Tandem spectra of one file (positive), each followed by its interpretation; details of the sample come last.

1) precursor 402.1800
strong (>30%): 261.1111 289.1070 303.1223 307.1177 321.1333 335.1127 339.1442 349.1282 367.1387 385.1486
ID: Probably not a sample metabolite as such: calcium adduct ion, CaC17H32NO7+. (p = 0.85). tR 4.7 min.

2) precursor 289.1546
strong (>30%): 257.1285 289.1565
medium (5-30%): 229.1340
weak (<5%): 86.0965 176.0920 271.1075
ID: Tentatively COC(=O)c1ccc(C)cc1C1=NC(C)(C(C)C)C(=O)N1 (C16H20N2O3, [M+H]+). (p = 0.62). tR 3.6 min.
Fragment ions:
- 289.1565 C16H21N2O3+ (precursor)
- 257.1285 C15H17N2O2+
- 229.1340 C14H17N2O+
Ranked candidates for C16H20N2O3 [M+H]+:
- COC(=O)c1ccc(C)cc1C1=NC(C)(C(C)C)C(=O)N1: 0.62
- Imazamethabenz methyl (meta), COC(=O)c1cc(C)ccc1C1=NC(C)(C(C)C)C(=O)N1: 0.16
- Rollipyrrole, C=CC1=C(C)C(=O)NC1(C=C1NC(=O)C(CC)=C1C)OC: 0.06
- CCC1=C(C)C(=O)NC1=Cc1[nH]c(C)c(C(=O)OC)c1C: 0.04
- something else: 0.12

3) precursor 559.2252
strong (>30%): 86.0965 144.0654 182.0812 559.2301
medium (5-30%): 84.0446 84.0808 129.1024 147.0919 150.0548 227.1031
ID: Fragments with one fitting formula: 150.0548 C8H8NO2+, 147.0919 C9H11N2+, 144.0654 C6H10NO3+, 129.1024 C6H13N2O+, 86.0965 C5H12N+, 84.0808 C5H10N+, 84.0446 C4H6NO+. Tentative formulas, best first: C23H35N4O12+ (score 0.21, explains 94%). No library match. tR 3.5 min.

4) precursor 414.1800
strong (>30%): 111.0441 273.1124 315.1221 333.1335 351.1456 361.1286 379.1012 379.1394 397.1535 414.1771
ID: Likely metal adduct ion. (p = 0.74). tR 3.9 min.

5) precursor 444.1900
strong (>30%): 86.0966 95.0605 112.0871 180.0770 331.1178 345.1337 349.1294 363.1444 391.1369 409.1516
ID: Tentative formulas, best first: C19H31N3O7P+ (score 0.59, explains 78%). Top candidate: [M+H]+ of C19H30N3O7P. If C19H31N3O7P+: fragments: 409.1516 C19H26N2O6P+, 180.0770 C8H10N3O2+, 112.0871 C5H10N3+, 95.0605 C5H7N2+, 86.0966 C5H12N+. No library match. tR 4.5 min.

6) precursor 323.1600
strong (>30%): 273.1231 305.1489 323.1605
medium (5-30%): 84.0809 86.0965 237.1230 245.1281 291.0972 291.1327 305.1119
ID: Best ion formula, uncertain: C16H23N2O5+. (p = 0.81). tR 3.5 min.
Fragment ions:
- 323.1605 C16H23N2O5+ (precursor)
- 305.1489 C16H21N2O4+
- 273.1231 C15H17N2O3+
- 245.1281 C14H17N2O2+
- 237.1230 C12H17N2O3+
- 86.0965 C5H12N+
- 84.0809 C5H10N+

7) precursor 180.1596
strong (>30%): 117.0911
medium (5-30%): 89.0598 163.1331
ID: Tentatively Diethylene glycol diethyl ether, CCOCCOCCOCC (C8H18O3, [M+NH4]+). (p = 0.54). tR 4.6 min.
Fragment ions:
- 163.1331 C8H19O3+
- 117.0911 C6H13O2+
- 89.0598 C4H9O2+
Ranked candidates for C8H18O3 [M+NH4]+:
- Diethylene glycol diethyl ether, CCOCCOCCOCC: 0.54
- 2,2-diethoxy-1-methoxypropane, CCOC(C)(COC)OCC: 0.11
- 1,1,2-triethoxyethane, CCOCC(OCC)OCC: 0.03
- 1,1-diethoxy-2-methoxypropane, CCOC(OCC)C(C)OC: 0.03
- something else: 0.29

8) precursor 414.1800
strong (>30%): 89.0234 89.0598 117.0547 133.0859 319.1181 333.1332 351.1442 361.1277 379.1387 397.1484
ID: Likely metal adduct ion. (p = 0.67). tR 4.9 min.

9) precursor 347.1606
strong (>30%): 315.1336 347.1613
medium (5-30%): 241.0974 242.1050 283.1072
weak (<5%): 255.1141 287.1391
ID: [M+H]+ of C18H22N2O5; a weak lead is COc1cc(-c2nc3c(n2O)C(=O)CC(C)(C)C3)cc(OC)c1OC or something close to it. (p = 0.52). tR 3.7 min.
Fragment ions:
- 347.1613 C18H23N2O5+ (precursor)
- 315.1336 C17H19N2O4+
- 287.1391 C16H19N2O3+
- 283.1072 C16H15N2O3+
- 241.0974 C14H13N2O2+

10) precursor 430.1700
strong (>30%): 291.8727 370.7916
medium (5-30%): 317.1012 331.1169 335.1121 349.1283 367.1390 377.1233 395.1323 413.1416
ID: Ion C19H28NO10+, likely [M+NH4]+ of C19H24O10; structure open. tR 4.2 min.

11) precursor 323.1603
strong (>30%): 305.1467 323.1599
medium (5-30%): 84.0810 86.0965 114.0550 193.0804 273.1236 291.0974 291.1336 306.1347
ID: Best ion formula, uncertain: C16H23N2O5+. (p = 0.81). tR 3.7 min.
Fragment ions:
- 323.1599 C16H23N2O5+ (precursor)
- 306.1347 C16H20NO5+
- 291.1336 C15H19N2O4+
- 273.1236 C15H17N2O3+
- 114.0550 C5H8NO2+
- 86.0965 C5H12N+
- 84.0810 C5H10N+

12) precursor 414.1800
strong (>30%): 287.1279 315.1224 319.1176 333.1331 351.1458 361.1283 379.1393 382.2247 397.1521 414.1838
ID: Likely metal adduct ion. (p = 0.74). tR 4.1 min.

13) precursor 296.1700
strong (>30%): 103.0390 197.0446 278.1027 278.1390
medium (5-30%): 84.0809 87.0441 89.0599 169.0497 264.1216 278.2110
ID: Best ion formula, uncertain: C12H26NO7+. This scan alone may not settle the call. tR 3.7 min.

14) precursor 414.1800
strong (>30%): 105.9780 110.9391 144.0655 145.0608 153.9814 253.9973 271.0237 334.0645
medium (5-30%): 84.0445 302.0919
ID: Fragments with one fitting formula: 145.0608 C5H9N2O3+, 144.0655 C6H10NO3+, 84.0445 C4H6NO+. No confident formula. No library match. tR 4.4 min.

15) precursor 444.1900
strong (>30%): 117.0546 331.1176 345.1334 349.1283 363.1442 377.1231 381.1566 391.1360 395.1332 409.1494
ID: Fragments with one fitting formula: 117.0546 C5H9O3+. No confident formula. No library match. tR 4.9 min.

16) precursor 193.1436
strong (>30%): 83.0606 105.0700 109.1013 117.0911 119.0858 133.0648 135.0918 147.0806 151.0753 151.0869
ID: Ion C9H21O4+, likely [M+H]+ of C9H20O4; structure open. tR 3.5 min.

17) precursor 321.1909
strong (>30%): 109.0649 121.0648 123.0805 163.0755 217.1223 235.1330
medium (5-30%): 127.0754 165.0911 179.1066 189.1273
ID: Tentative formulas, best first: C15H29O7+ (score 0.80, explains 88%). Top candidate: [M+H]+ of C15H28O7. If C15H29O7+: main product ions: 235.1330 C14H19O3+, 217.1223 C14H17O2+, 189.1273 C13H17O+, 165.0911 C10H13O2+, 163.0755 C10H11O2+, 127.0754 C7H11O2+, 123.0805 C8H11O+, 121.0648 C8H9O+, 109.0649 C7H9O+. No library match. tR 3.6 min.

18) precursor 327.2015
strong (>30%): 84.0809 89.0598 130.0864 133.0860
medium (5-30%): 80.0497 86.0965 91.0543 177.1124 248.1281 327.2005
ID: Fragments with one fitting formula: 133.0860 C6H13O3+, 130.0864 C6H12NO2+, 91.0543 C7H7+, 89.0598 C4H9O2+, 86.0965 C5H12N+, 84.0809 C5H10N+, 80.0497 C5H6N+. No confident formula. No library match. tR 3.3 min.

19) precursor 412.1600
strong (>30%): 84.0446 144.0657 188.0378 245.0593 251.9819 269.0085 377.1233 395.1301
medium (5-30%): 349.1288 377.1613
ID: The ion is C19H26NO9+. This scan alone may not settle the call. tR 4.1 min.

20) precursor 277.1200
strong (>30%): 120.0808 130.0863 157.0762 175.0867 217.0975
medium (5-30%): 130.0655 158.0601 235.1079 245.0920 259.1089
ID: Fragments with one fitting formula: 157.0762 C10H9N2+, 130.0863 C6H12NO2+, 130.0655 C9H8N+, 120.0808 C8H10N+. No confident formula. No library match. tR 4.4 min.

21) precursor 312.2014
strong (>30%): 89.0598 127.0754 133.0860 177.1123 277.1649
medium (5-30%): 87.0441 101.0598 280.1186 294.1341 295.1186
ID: Ion C13H30NO7+, likely [M+NH4]+ of C13H26O7; structure open. This scan alone may not settle the call. (p = 0.92). tR 4.1 min.
Fragment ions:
- 277.1649 C13H25O6+
- 177.1123 C8H17O4+
- 133.0860 C6H13O3+
- 127.0754 C7H11O2+
- 101.0598 C5H9O2+
- 89.0598 C4H9O2+
- 87.0441 C4H7O2+

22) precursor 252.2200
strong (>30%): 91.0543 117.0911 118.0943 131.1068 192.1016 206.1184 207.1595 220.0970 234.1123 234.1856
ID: No confident formula. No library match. tR 4.6 min.

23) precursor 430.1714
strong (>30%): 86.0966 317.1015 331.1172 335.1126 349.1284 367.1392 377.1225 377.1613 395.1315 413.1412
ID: The ion is C19H28NO10+. (p = 1.00). tR 4.3 min.
Fragment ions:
- 377.1225 C19H21O8+
- 367.1392 C18H23O8+
- 349.1284 C18H21O7+
- 335.1126 C17H19O7+
- 331.1172 C18H19O6+
- 317.1015 C17H17O6+

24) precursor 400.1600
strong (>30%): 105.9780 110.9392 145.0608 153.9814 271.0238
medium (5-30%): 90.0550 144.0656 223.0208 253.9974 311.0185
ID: The ion is C18H26NO9+. This scan alone may not settle the call. Some main peaks are unassigned, so the spectrum may be mixed. tR 4.0 min.

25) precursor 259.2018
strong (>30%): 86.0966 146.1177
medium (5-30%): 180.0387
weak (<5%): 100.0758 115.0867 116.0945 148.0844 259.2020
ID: [M+H]+ of C13H26N2O3; a weak lead is Leu-leu-ome, COC(=O)C(CC(C)C)NC(=O)C(N)CC(C)C or something close to it. Likely class: Carboxylic acids and derivatives. (p = 0.50). tR 4.9 min.
Fragment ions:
- 259.2020 C13H27N2O3+ (precursor)
- 146.1177 C7H16NO2+
- 115.0867 C5H11N2O+
- 86.0966 C5H12N+
Ranked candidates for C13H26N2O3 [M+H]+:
- Leu-leu-ome, COC(=O)C(CC(C)C)NC(=O)C(N)CC(C)C: 0.50
- something else: 0.50

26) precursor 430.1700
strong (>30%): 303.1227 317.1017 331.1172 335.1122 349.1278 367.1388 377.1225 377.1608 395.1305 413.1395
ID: The ion is C19H28NO10+. (p = 1.00). tR 4.4 min.
Fragment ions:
- 377.1225 C19H21O8+
- 367.1388 C18H23O8+
- 349.1278 C18H21O7+
- 335.1122 C17H19O7+
- 331.1172 C18H19O6+
- 317.1017 C17H17O6+
- 303.1227 C17H19O5+

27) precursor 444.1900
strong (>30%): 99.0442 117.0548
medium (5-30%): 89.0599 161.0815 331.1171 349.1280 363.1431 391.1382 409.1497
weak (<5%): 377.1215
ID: Tentative formulas, best first: C19H31N3O7P+ (score 0.55, explains 78%). Top candidate: [M+H]+ of C19H30N3O7P. If C19H31N3O7P+: main product ions: 161.0815 C7H13O4+, 117.0548 C5H9O3+, 99.0442 C5H7O2+, 89.0599 C4H9O2+. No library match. tR 4.7 min.

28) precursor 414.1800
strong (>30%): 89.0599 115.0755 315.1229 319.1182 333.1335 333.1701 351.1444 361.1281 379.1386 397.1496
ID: Fragments with one fitting formula: 115.0755 C6H11O2+, 89.0599 C4H9O2+. No confident formula. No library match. tR 4.6 min.

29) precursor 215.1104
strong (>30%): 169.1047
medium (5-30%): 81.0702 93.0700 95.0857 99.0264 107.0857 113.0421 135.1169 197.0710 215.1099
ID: Ion C11H19O2S+, likely [M+H]+ of C11H18O2S; structure open. (p = 0.76). tR 5.0 min.
Fragment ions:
- 215.1099 C11H19O2S+ (precursor)
- 169.1047 C10H17S+
- 135.1169 C10H15+
- 113.0421 C6H9S+
- 107.0857 C8H11+
- 99.0264 C5H7S+
- 95.0857 C7H11+
- 93.0700 C7H9+
- 81.0702 C6H9+

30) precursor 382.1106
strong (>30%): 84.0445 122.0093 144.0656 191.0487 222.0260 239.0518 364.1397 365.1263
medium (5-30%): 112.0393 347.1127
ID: Ion C13H24N3O6S2+, likely [M+H]+ of C13H23N3O6S2; structure open. Likely class: Carboxylic acids and derivatives. (p = 0.90). tR 3.4 min.
Fragment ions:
- 239.0518 C7H15N2O3S2+
- 222.0260 C7H12NO3S2+
- 191.0487 C6H11N2O3S+
- 144.0656 C6H10NO3+
- 112.0393 C5H6NO2+
- 84.0445 C4H6NO+

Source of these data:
Source given for the study: environmental samples
Acquired on: Q Exactive
Material: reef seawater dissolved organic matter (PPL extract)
Setting: coral reef, Moorea
Extract: solid-phase extraction (PPL)
Project: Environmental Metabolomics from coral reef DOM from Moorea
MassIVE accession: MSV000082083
